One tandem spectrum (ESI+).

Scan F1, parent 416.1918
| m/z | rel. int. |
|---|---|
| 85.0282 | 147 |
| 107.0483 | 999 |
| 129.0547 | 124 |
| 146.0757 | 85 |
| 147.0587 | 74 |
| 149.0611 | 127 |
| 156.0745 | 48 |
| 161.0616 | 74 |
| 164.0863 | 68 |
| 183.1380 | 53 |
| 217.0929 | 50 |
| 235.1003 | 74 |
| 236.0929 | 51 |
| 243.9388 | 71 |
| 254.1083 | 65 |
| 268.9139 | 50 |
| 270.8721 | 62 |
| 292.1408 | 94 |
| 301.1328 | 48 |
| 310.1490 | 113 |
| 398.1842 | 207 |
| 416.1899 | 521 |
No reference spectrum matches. No formula scored well. Small ions: 129.0547 C6H9O3+, 85.0282 C4H5O2+. Retention time: 0.5 min.

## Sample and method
Species: Homo sapiens
Mass spectrometer: impact
Clinical group: healthy
Time: day 18
Method: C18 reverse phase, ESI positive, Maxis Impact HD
Material: feces
Extract: ethanol-water (9:1)
Title: Malawi Legume Study
Accession: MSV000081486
